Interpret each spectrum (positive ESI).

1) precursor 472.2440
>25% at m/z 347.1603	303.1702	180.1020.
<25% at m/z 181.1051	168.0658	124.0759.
Tentative composition C25H34N3O6+. This scan alone may not settle the call. Observed at 3.8 min.
Peak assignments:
347.1603 C18H23N2O5+
303.1702 C17H23N2O3+
180.1020 C10H14NO2+
168.0658 C8H10NO3+
124.0759 C7H10NO+

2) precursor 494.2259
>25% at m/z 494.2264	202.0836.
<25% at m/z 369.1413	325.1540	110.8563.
Tentative composition C25H33N3NaO6+. This ion alone may not settle the call. Observed at 3.8 min.
Peak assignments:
494.2264 precursor
369.1413 C18H22N2NaO5+
325.1540 C19H21N2O3+
202.0836 C10H13NNaO2+

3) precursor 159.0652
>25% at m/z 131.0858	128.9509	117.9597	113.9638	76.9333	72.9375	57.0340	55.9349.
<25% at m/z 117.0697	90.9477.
Tentative composition C7H11O4+. This scan alone may not settle the call. Some main peaks are unassigned, so the spectrum may be mixed. Observed at 4.1 min.

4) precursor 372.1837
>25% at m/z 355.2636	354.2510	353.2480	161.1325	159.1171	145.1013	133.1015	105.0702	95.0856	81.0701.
Small ions: 161.1325 C12H17+, 159.1171 C12H15+, 145.1013 C11H13+, 133.1015 C10H13+, 105.0702 C8H9+, 95.0856 C7H11+, 81.0701 C6H9+. Observed at 4.1 min.

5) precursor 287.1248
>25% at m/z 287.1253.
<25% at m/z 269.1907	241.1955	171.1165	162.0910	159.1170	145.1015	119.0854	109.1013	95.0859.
Likely formula C15H20O4 ([M+Na]+, ion C15H20NaO4+). Observed at 4.0 min.
Peak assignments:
287.1253 precursor
171.1165 C13H15+
159.1170 C12H15+
145.1015 C11H13+
119.0854 C9H11+
109.1013 C8H13+
95.0859 C7H11+

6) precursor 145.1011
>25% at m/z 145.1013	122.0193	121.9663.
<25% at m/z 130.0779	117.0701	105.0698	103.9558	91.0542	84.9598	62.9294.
The ion is C11H13+. This scan alone may not settle the call. Some main peaks are unassigned, so the spectrum may be mixed. Observed at 4.0 min.

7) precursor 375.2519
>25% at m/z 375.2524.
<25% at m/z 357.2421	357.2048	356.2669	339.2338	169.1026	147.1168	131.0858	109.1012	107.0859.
Likely formula C23H34O4 ([M+H]+, ion C23H35O4+). Observed at 4.2 min.
Ranked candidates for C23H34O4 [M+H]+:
Digitoxigenin, CC12CCC(O)CC1CCC1C2CCC2(C)C(C3=CC(=O)OC3)CCC12O 0.29
CC12CCC(O)CC1CCC1C2CC(O)C2(C)C(C3=CC(=O)OC3)CCC12 0.14
CC12CCC(O)CC1CCC1C2CCC2(C)C(C3=CCOC3=O)CCC12O 0.10
CC12CCCCC1CCC1C2CC(O)C2(C)C(C3=CC(=O)OC3)CCC12O 0.06
none of these 0.41
Peak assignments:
375.2524 precursor
357.2421 C23H33O3+ loss of H2O
147.1168 C11H15+
131.0858 C10H11+
109.1012 C8H13+
107.0859 C8H11+

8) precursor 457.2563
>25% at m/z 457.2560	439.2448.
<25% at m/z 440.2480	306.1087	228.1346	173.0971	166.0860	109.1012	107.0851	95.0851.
Likely formula C25H38O6 ([M+Na]+, ion C25H38NaO6+). Likely class: Prenol lipids. Observed at 4.2 min.
Peak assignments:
457.2560 precursor
439.2448 C25H36NaO5+ loss of H2O
173.0971 C12H13O+
109.1012 C8H13+
107.0851 C8H11+
95.0851 C7H11+

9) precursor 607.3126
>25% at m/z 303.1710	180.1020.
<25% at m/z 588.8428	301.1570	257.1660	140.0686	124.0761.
Likely formula C33H42N4O7 ([M+H]+, ion C33H43N4O7+). Likely class: Tetrapyrroles and derivatives. Observed at 3.9 min.
Peak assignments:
303.1710 C17H23N2O3+
180.1020 C10H14NO2+
124.0761 C7H10NO+

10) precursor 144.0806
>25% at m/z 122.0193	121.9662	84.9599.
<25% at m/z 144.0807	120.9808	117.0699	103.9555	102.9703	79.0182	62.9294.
Tentative composition C10H10N+. The call may need more than this one scan. Some main peaks are unassigned, so the spectrum may be mixed. Observed at 4.2 min.

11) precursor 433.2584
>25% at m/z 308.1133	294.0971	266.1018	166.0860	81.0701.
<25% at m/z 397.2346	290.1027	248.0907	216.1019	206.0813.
The ion is C25H37O6+. This scan alone may not settle the call. Some main peaks are unassigned, so the spectrum may be mixed. Observed at 3.9 min.

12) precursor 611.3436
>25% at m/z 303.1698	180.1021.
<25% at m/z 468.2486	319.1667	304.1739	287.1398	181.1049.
Likely formula C33H46N4O7 ([M+H]+, ion C33H47N4O7+). Likely class: Tetrapyrroles and derivatives. This scan alone may not settle the call. Observed at 4.1 min.
Peak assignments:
468.2486 C26H34N3O5+
303.1698 C17H23N2O3+
287.1398 C16H19N2O3+
180.1021 C10H14NO2+

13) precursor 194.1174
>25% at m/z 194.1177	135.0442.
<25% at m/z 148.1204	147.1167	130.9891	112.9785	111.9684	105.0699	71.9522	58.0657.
Likely formula C11H16NO2 ([M]+, ion C11H16NO2+). Observed at 4.2 min.
Ranked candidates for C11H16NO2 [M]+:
(4-carboxyphenyl)methyl-trimethylazanium, C[N+](C)(C)Cc1ccc(C(=O)O)cc1 0.48
(3-carboxyphenyl)methyl-trimethylazanium, C[N+](C)(C)Cc1cccc(C(=O)O)c1 0.03
none of these 0.49
Peak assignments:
194.1177 precursor
135.0442 C8H7O2+ loss of C3H9N
105.0699 C8H9+ loss of C3H7NO2
58.0657 C3H8N+

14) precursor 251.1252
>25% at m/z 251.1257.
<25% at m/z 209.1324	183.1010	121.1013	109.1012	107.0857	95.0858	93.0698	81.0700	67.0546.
Likely formula C12H20O4 ([M+Na]+, ion C12H20NaO4+). Observed at 4.1 min.
Peak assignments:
251.1257 precursor
183.1010 C10H15O3+ loss of C2H5NaO
121.1013 C9H13+
109.1012 C8H13+
107.0857 C8H11+
95.0858 C7H11+
93.0698 C7H9+
81.0700 C6H9+
67.0546 C5H7+

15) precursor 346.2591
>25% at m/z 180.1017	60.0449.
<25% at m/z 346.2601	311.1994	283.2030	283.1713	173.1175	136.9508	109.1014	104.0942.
Tentative composition C18H36NO5+. This scan alone may not settle the call. Observed at 3.8 min.
Peak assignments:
346.2601 precursor
180.1017 C10H14NO2+
173.1175 C9H17O3+
109.1014 C8H13+
60.0449 C2H6NO+

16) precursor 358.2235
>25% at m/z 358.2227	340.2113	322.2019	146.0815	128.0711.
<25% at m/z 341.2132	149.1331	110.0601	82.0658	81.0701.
Losses from the precursor: 2 H2O to 322.2019. Small ions: 149.1331 C11H17+, 146.0815 C6H12NO3+, 128.0711 C6H10NO2+, 110.0601 C6H8NO+, 82.0658 C5H8N+, 81.0701 C6H9+. Observed at 3.6 min.

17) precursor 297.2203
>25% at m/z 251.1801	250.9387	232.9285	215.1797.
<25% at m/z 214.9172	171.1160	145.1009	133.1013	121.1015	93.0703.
Small ions: 145.1009 C11H13+, 133.1013 C10H13+, 121.1015 C9H13+, 93.0703 C7H9+. Observed at 3.7 min.

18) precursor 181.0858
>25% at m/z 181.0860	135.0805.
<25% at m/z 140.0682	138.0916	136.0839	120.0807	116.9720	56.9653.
Likely formula C10H12O3 ([M+H]+, ion C10H13O3+). This scan alone may not settle the call. Observed at 3.8 min.
Peak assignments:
181.0860 precursor
135.0805 C9H11O+ loss of CH2O2

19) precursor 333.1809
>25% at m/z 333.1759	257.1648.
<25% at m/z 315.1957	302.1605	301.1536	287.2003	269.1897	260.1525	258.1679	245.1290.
Likely formula C18H24N2O4 ([M+H]+, ion C18H25N2O4+). Observed at 3.9 min.
Peak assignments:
257.1648 C16H21N2O+ loss of C2H4O3
245.1290 C14H17N2O2+ loss of C4H8O2

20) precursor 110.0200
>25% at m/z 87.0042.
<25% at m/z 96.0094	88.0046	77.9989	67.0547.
Probably not a sample metabolite as such: magnesium adduct ion, MgC2H4N3O+. This scan alone may not settle the call. Observed at 3.8 min.

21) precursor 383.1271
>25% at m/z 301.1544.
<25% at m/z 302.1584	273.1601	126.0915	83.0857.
Tentative formulas, best first: C17H23N2O6S+, score 0.68. The first would be C17H22N2O6S as [M+H]+. Under C17H23N2O6S+: fragments: 301.1544 C17H21N2O3+, 273.1601 C16H21N2O2+, 126.0915 C7H12NO+, 83.0857 C6H11+. Observed at 3.8 min.

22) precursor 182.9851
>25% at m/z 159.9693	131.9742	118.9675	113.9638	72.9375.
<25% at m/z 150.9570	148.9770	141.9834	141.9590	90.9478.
Likely inorganic or metal-containing ion. Observed at 4.2 min.

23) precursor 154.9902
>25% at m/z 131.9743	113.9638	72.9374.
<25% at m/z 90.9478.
Likely inorganic or metal-containing ion. Observed at 3.8 min.

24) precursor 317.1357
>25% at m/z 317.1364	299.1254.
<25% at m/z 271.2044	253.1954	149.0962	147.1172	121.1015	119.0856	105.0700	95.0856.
Likely formula C16H22O5 ([M+Na]+, ion C16H22NaO5+). Observed at 4.2 min.
Peak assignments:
317.1364 precursor
299.1254 C16H20NaO4+ loss of H2O
149.0962 C10H13O+
147.1172 C11H15+
121.1015 C9H13+
119.0856 C9H11+
105.0700 C8H9+
95.0856 C7H11+

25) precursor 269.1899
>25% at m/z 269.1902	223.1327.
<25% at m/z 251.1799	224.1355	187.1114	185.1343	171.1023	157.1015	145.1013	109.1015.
Tentative composition C19H25O+. Observed at 3.7 min.

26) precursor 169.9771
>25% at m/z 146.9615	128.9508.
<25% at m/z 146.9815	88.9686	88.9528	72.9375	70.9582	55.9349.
Likely inorganic or metal-containing ion. Observed at 3.9 min.

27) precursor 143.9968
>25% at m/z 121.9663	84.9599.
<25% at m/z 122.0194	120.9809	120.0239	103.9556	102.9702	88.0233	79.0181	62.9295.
Likely inorganic or metal-containing ion. Observed at 4.1 min.

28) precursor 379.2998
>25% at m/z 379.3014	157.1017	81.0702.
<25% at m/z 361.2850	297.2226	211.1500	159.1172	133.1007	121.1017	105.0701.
Tentative composition C27H39O+. Observed at 4.0 min.
Ranked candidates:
C=C1C(=CC=C2CCCC3(C)C2CCC3C(C)CCC(O)C2CC2)CC(O)CC1O as [M+H-2H2O]+ 0.20
CC(=O)C1CCC2C3CCC4CC(c5ccccc5)CCC4(C)C3CCC12C as [M+H]+ 0.06
C=C=CC=CC(CC)C1=CCC2C3CC=C4CC(O)CCC4(C)C3CCC12C as [M+H]+ 0.05
C=C1C(=CC=C2CCCC3(C)C2CCC3C(C)C=CCC(C)(C)O)CC(O)CC1O as [M+H-2H2O]+ 0.03
C=C(C)CC(O)CC(C)C1CCC2C(=CC=C3CC(O)CC(O)C3=C)CCCC21C as [M+H-2H2O]+ 0.03
none of these 0.63
Peak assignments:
379.3014 precursor
159.1172 C12H15+
157.1017 C12H13+
133.1007 C10H13+
121.1017 C9H13+
105.0701 C8H9+
81.0702 C6H9+

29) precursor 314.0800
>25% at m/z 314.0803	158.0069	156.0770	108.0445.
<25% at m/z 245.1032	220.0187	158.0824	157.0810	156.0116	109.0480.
Small ions: 156.0770 C6H10N3O2+, 108.0445 C6H6NO+. Observed at 3.7 min.

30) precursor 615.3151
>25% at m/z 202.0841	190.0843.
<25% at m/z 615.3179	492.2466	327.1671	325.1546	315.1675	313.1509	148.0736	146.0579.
[M+Na]+ of C33H44N4O6; best candidate, uncertain: Urobilinogen, CCC1=C(C)C(Cc2[nH]c(Cc3[nH]c(CC4NC(=O)C(C)=C4CC)c(C)c3CCC(=O)O)c(CCC(=O)O)c2C)NC1=O. Likely class: Tetrapyrroles and derivatives. Observed at 3.8 min.
Ranked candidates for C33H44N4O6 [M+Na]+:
Urobilinogen, CCC1=C(C)C(Cc2[nH]c(Cc3[nH]c(CC4NC(=O)C(C)=C4CC)c(C)c3CCC(=O)O)c(CCC(=O)O)c2C)NC1=O 0.67
CCC1=C(C)C(Cc2[nH]c(Cc3[nH]c(CC4NC(=O)C(CC)=C4C)c(C)c3CCC(=O)O)c(CCC(=O)O)c2C)NC1=O 0.08
none of these 0.25
Peak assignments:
615.3179 precursor
492.2466 C26H35N3NaO5+
325.1546 C19H21N2O3+
313.1509 C13H21N4O5+
202.0841 C10H13NNaO2+
190.0843 C9H13NNaO2+
148.0736 C7H11NNaO+
146.0579 C7H9NNaO+

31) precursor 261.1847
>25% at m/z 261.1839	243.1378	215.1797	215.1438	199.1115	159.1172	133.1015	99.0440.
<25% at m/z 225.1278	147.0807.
Likely formula C17H24O2 ([M+H]+, ion C17H25O2+). Observed at 4.1 min.
Peak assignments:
261.1839 precursor
215.1797 C16H23+ loss of CH2O2
215.1438 C15H19O+ loss of C2H6O
199.1115 C14H15O+ loss of C3H10O
159.1172 C12H15+
147.0807 C10H11O+
133.1015 C10H13+
99.0440 C5H7O2+

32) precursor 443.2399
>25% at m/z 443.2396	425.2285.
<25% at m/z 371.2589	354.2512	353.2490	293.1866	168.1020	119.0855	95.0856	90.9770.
Tentative composition C24H36NaO6+. Likely class: Steroids and steroid derivatives. Observed at 4.0 min.
Peak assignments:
443.2396 precursor
425.2285 C24H34NaO5+ loss of H2O
119.0855 C9H11+
95.0856 C7H11+

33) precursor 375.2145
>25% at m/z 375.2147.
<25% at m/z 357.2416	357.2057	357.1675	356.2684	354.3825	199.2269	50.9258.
Likely formula C20H32O5 ([M+Na]+, ion C20H32NaO5+). Observed at 4.1 min.

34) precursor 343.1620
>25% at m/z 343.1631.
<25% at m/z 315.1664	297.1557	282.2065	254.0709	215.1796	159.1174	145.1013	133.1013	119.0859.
Tentative composition C17H24N2NaO4+. This scan alone may not settle the call. Observed at 3.6 min.
Peak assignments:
343.1631 precursor
215.1796 C16H23+
159.1174 C12H15+
145.1013 C11H13+
133.1013 C10H13+
119.0859 C9H11+

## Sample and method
Organism or sample type: Rattus norvegicus
Mass spectrometer: Q Exactive
Preparation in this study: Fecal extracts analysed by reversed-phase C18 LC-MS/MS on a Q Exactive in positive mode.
Treatment: control diet
Setting: chronic disruption of rhythms
Material: feces
Study: ONR Primary - Rat - fecal
MassIVE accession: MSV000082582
